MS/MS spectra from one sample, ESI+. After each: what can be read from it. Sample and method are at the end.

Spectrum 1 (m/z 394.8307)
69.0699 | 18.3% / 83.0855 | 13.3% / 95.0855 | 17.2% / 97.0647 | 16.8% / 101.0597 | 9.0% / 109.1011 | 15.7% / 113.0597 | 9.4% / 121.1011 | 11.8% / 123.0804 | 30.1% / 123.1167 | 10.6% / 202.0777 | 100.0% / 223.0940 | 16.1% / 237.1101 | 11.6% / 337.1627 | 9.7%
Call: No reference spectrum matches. Formula: undetermined. Fragments with one fitting formula: 123.1167 C9H15+, 113.0597 C6H9O2+, 109.1011 C8H13+, 101.0597 C5H9O2+, 97.0647 C6H9O+, 95.0855 C7H11+, 83.0855 C6H11+, 69.0699 C5H9+. RT = 858 s

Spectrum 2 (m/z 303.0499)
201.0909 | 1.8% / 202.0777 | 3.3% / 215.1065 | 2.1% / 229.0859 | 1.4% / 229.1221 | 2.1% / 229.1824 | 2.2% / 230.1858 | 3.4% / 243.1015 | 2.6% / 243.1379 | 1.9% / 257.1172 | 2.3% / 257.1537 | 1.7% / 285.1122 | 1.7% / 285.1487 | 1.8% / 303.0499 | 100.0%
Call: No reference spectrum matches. Formula: undetermined. RT = 291 s

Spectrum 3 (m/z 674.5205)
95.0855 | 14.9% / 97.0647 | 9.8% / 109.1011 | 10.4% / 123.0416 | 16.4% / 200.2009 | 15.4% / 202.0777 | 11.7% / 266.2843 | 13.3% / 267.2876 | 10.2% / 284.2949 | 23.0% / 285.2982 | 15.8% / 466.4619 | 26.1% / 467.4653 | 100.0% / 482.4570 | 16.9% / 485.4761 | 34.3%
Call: Composition C37H72NO9+; not identified further. A better scan would help confirm this. RT = 762 s

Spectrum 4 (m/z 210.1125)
83.0491 | 4.1% C5H7O+ (C6H9NO2 lost) / 85.0284 | 3.8% C4H5O2+ (C7H11NO lost) / 111.0440 | 7.1% C6H7O2+ (C5H9NO lost) / 115.0389 | 7.0% C5H7O3+ (C6H9N lost) / 136.0757 | 39.9% C8H10NO+ (C3H6O2 lost) / 142.9894 | 4.2% / 143.0702 | 3.9% C7H11O3+ (C4H5N lost) / 150.0548 | 4.9% C8H8NO2+ (C3H8O lost) / 164.0707 | 3.7% C9H10NO2+ (C2H6O lost) / 183.0415 | 3.1% / 192.0655 | 7.9% / 192.1019 | 11.0% C11H14NO2+ (H2O lost) / 202.0777 | 19.5% / 210.1125 | 100.0% precursor
Call: Ion C11H16NO3+, likely [M+H]+ of C11H15NO3; structure open. Estimated probability 0.90. RT = 73 s

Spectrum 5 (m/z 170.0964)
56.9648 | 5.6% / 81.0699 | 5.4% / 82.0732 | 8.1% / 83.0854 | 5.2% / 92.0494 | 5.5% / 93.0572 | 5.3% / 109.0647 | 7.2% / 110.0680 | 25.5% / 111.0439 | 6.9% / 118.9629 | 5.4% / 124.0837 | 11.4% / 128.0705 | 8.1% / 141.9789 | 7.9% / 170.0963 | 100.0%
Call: Ion formula probably C12H12N+. This spectrum alone may not be enough to confirm it. RT = 938 s

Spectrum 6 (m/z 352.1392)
86.0964 | 10.3% C5H12N+ / 202.0777 | 20.6% / 274.1074 | 16.0% C15H16NO4+ (C2H6O3 lost) / 288.1229 | 16.1% C16H18NO4+ (CH2O2 + H2O lost) / 292.1180 | 14.6% C15H18NO5+ (C2H4O2 lost) / 302.1024 | 17.1% C16H16NO5+ (CH6O2 lost) / 306.1338 | 13.2% C16H20NO5+ (CH2O2 lost) / 316.1176 | 16.4% C17H18NO5+ (2 H2O lost) / 320.1133 | 27.3% C16H18NO6+ (CH4O lost) / 334.0917 | 9.6% / 334.1284 | 39.6% C17H20NO6+ (H2O lost) / 334.1651 | 21.6% / 335.1241 | 9.2% / 352.1392 | 100.0% precursor
Call: Ion C17H22NO7+, likely [M+H]+ of C17H21NO7; structure open. Estimated probability 0.83. RT = 199 s

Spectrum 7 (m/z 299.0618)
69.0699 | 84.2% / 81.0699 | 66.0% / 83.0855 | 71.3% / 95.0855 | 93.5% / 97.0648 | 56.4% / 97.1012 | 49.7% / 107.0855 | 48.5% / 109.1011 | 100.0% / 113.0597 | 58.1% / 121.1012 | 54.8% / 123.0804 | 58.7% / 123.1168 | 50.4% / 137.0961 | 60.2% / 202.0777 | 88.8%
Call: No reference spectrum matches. Tentative formulas, best first: C12H16N2O3PS+ 0.15. Fragments with one fitting formula: 113.0597 C6H9O2+, 97.1012 C7H13+, 97.0648 C6H9O+, 95.0855 C7H11+, 83.0855 C6H11+, 81.0699 C6H9+, 69.0699 C5H9+. RT = 628 s

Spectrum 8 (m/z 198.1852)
69.0699 | 28.6% C5H9+ (C7H15NO lost) / 81.0699 | 22.6% C6H9+ (C6H15NO lost) / 83.0855 | 54.3% C6H11+ (C6H13NO lost) / 95.0855 | 19.4% C7H11+ (C5H13NO lost) / 97.1012 | 34.8% C7H13+ (C5H11NO lost) / 107.0855 | 20.3% C8H11+ (C4H13NO lost) / 114.0913 | 18.9% C6H12NO+ (C6H12 lost) / 138.0995 | 25.6% / 155.1067 | 18.8% / 156.1100 | 80.3% / 163.1482 | 52.2% C12H19+ (H2O + NH3 lost) / 180.1100 | 37.1% / 181.1587 | 39.9% C12H21O+ (NH3 lost) / 198.1853 | 100.0% precursor
Call: Composition C12H24NO+; not identified further. Estimated probability 0.99. RT = 408 s

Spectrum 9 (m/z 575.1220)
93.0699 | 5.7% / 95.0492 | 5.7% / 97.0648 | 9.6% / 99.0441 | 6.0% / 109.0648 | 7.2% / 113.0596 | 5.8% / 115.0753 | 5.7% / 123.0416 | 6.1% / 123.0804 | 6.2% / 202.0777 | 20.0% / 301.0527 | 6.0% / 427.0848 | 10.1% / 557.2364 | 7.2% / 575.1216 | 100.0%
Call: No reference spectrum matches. Tentative formulas, best first: C21H28NaO17+ 0.15. Fragments with one fitting formula: 115.0753 C6H11O2+, 113.0596 C6H9O2+, 109.0648 C7H9O+, 99.0441 C5H7O2+, 97.0648 C6H9O+, 95.0492 C6H7O+, 93.0699 C7H9+. RT = 390 s

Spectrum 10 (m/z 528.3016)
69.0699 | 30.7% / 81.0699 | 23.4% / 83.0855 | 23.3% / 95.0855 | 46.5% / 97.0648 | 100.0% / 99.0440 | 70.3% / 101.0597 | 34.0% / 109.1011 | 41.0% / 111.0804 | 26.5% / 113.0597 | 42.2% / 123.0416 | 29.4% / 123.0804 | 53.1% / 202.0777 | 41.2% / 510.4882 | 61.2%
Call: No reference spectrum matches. Formula: undetermined. Fragments with one fitting formula: 113.0597 C6H9O2+, 111.0804 C7H11O+, 109.1011 C8H13+, 101.0597 C5H9O2+, 99.0440 C5H7O2+, 97.0648 C6H9O+, 95.0855 C7H11+, 83.0855 C6H11+, 81.0699 C6H9+, 69.0699 C5H9+. RT = 824 s

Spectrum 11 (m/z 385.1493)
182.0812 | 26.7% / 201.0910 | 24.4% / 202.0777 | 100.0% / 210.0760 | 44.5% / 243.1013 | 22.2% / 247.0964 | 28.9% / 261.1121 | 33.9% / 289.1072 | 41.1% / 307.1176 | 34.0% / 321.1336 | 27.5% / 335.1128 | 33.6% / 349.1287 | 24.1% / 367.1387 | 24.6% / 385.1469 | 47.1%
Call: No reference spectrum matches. Formula: undetermined. Mass differences fit H2O to 367.1387, 2 H2O to 349.1287, CH2O2 + H2O to 321.1336. RT = 272 s

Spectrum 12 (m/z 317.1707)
84.0808 | 3.9% C5H10N+ / 86.0964 | 3.9% C5H12N+ / 129.1022 | 4.3% C6H13N2O+ (C8H12O5 lost) / 171.0233 | 5.5% / 189.0338 | 3.9% / 202.0777 | 15.2% / 220.1080 | 9.8% / 243.1341 | 3.5% C11H19N2O4+ (C3H6O2 lost) / 244.1054 | 6.9% C10H16N2O5+• / 257.1131 | 3.5% C11H17N2O5+ (C3H8O lost) / 285.0579 | 2.8% / 299.1235 | 3.0% / 302.1472 | 19.3% C13H22N2O6+• / 317.1707 | 100.0% precursor
Call: Ion C14H25N2O6+, likely [M+H]+ of C14H24N2O6; structure open. A better scan would help confirm this. Estimated probability 0.87. RT = 68 s

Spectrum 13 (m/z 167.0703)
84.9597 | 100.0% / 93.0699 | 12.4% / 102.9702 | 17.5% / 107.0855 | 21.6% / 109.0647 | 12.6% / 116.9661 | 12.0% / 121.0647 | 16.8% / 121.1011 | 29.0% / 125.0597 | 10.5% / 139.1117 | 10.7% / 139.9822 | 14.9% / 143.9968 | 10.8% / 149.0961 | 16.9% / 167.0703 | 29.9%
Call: Ion C9H11O3+, likely [M+H]+ of C9H10O3; structure open. Much of the strong signal is not assigned to this ion. RT = 930 s

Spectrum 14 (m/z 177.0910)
43.0178 | 14.9% C2H3O+ (C9H10O lost) / 93.0698 | 16.4% C7H9+ (C4H4O2 lost) / 107.0854 | 20.0% C8H11+ (C3H2O2 lost) / 114.9714 | 13.6% / 119.0855 | 19.9% C9H11+ (C2H2O2 lost) / 121.1011 | 23.3% / 131.0855 | 28.8% C10H11+ (CH2O2 lost) / 135.0804 | 26.6% C9H11O+ (C2H2O lost) / 135.1167 | 32.8% / 149.0233 | 100.0% / 149.0960 | 32.0% C10H13O+ (CO lost) / 159.0804 | 14.4% C11H11O+ (H2O lost) / 159.1168 | 69.3% / 177.0910 | 97.2% precursor
Call: Composition C11H13O2+; not identified further. Estimated probability 1.00. RT = 897 s

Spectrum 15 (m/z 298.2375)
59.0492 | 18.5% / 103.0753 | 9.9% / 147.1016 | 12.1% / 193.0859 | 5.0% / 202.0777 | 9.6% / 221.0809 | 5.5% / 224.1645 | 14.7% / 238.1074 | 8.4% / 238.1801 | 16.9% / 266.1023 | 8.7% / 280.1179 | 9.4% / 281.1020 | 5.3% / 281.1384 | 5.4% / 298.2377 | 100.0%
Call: Ion formula probably C17H32NO3+. RT = 251 s

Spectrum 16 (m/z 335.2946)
67.0542 | 21.2% C5H7+ / 69.0699 | 23.1% C5H9+ / 81.0699 | 43.3% C6H9+ / 83.0855 | 18.6% C6H11+ / 95.0855 | 47.7% C7H11+ / 109.1011 | 35.3% C8H13+ / 121.1011 | 15.6% / 123.0804 | 18.3% / 123.1168 | 19.9% C9H15+ / 135.1168 | 14.8% C10H15+ / 163.1117 | 13.5% C11H15O+ (C11H24O lost) / 275.2369 | 27.2% C19H31O+ (C3H8O lost) / 303.2318 | 100.0% / 335.2945 | 33.7% precursor
Call: Composition C22H39O2+; not identified further. Estimated probability 1.00. RT = 653 s

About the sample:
Source given for the study: environmental samples
Study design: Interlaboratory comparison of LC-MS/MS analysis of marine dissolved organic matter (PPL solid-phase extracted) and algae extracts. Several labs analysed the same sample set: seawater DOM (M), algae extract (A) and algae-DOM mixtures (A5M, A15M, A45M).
Material: algae extract 15% in marine DOM
Extract: PPL solid-phase extraction
Method: laboratory 19
Study: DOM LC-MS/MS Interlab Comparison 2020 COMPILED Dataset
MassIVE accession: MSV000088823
